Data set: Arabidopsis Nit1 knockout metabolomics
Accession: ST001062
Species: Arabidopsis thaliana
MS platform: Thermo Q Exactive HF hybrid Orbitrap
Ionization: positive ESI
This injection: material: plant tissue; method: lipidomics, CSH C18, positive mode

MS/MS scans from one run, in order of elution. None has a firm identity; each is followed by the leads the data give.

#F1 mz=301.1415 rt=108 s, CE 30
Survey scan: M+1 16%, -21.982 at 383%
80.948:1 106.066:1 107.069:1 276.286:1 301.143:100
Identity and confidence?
The ion is C16H22NaO4+. This scan alone may not settle the call.

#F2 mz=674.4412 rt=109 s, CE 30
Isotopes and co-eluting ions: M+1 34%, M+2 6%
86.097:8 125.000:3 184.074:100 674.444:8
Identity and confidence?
Best ion formula, uncertain: C35H65NO9P+. Class: Glycerophospholipids. Estimated probability 0.90.
Assigned peaks: 86.097 = C5H12N+; 184.074 = C5H15NO4P+; 674.444 = C35H65NO9P+ (precursor)

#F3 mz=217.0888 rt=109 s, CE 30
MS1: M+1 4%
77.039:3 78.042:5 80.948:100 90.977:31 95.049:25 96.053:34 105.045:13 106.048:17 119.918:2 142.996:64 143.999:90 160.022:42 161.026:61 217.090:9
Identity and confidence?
Precursor loses C4H8 to 161.026. Fragments with one fitting formula: 95.049 C6H7O+.

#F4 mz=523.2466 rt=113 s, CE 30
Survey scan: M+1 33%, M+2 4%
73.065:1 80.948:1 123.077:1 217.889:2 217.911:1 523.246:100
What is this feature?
The ion is C29H40KO6+. Another ion of the same compound would help confirm this.

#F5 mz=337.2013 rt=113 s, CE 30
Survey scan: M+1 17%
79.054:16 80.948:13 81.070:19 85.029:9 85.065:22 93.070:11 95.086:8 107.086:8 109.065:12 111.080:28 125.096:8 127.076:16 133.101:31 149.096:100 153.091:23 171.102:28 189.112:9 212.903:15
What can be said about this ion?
Likely formula C19H28O5 ([M+H]+, ion C19H29O5+). Estimated probability 0.90.
Assigned peaks: 79.054 = C6H7+; 81.070 = C6H9+; 85.029 = C4H5O2+; 85.065 = C5H9O+; 93.070 = C7H9+; 95.086 = C7H11+; 107.086 = C8H11+; 109.065 = C7H9O+; 111.080 = C7H11O+; 125.096 = C8H13O+; 127.076 = C7H11O2+; 133.101 = C10H13+; 149.096 = C10H13O+; 153.091 = C9H13O2+; 171.102 = C9H15O3+; 189.112 = C9H17O4+

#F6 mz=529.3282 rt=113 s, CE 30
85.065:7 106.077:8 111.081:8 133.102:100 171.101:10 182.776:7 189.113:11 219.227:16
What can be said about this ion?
Fragments with one fitting formula: 171.101 C9H15O3+, 133.102 C10H13+, 111.081 C7H11O+, 85.065 C5H9O+.

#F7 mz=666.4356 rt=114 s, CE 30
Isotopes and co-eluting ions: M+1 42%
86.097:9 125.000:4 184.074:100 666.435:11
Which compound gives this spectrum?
A weak lead: PC 25:1;O2, C33H64NO10P, [M+H]+. Estimated probability 0.69.
Assigned peaks: 86.097 = C5H12N+; 125.000 = C2H6O4P+; 184.074 = C5H15NO4P+; 666.435 = C33H65NO10P+ (precursor)

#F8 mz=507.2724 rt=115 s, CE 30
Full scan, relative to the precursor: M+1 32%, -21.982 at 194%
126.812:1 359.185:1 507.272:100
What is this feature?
The ion is C29H40NaO6+. This scan alone may not settle the call.

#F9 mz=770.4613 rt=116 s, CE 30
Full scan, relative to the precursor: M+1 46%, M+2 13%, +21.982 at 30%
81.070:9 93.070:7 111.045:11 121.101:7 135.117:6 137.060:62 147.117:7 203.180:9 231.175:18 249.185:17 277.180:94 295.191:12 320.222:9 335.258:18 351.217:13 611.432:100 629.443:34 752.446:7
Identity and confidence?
Precursor loses C2H8NO4P to 629.443. Fragments with one fitting formula: 147.117 C11H15+, 137.060 C8H9O2+, 135.117 C10H15+, 111.045 C6H7O2+, 93.070 C7H9+, 81.070 C6H9+.

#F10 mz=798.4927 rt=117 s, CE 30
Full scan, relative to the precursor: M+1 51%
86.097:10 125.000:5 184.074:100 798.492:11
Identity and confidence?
Best ion formula, uncertain: C42H73NO11P+. Class: Glycerophospholipids. Estimated probability 0.70.
Assigned peaks: 86.097 = C5H12N+; 125.000 = C2H6O4P+; 184.074 = C5H15NO4P+; 798.492 = C42H73NO11P+ (precursor)

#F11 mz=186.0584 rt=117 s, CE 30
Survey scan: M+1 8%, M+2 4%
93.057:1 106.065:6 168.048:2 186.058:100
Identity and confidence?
Best ion formula, uncertain: C8H12NO2S+. The call may need more than this one scan. Estimated probability 0.72.
Assigned peaks: 93.057 = C6H7N+•; 106.065 = C7H8N+ (CH4O2S lost); 168.048 = C8H10NOS+ (H2O lost); 186.058 = C8H12NO2S+ (precursor)

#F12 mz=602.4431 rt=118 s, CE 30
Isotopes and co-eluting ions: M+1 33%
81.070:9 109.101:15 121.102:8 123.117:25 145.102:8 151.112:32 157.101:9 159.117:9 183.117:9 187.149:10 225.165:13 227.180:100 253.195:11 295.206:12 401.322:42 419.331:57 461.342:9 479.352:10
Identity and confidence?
Fragments with one fitting formula: 159.117 C12H15+, 157.101 C12H13+, 151.112 C10H15O+, 145.102 C11H13+, 123.117 C9H15+, 109.101 C8H13+, 81.070 C6H9+.

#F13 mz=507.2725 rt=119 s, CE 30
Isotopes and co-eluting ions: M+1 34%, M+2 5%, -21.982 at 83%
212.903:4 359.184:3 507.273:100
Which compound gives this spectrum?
The ion is C29H40NaO6+. This scan alone may not settle the call.

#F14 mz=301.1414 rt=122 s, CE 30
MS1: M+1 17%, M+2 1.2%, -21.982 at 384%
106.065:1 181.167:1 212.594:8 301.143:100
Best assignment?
The ion is C16H22NaO4+. This scan alone may not settle the call.

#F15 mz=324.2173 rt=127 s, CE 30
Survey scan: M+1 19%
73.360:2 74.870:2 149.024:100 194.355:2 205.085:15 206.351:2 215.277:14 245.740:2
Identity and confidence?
The ion is C18H30NO4+. Class: Benzene and substituted derivatives. Estimated probability 0.92.
Assigned peaks: 149.024 = C8H5O3+
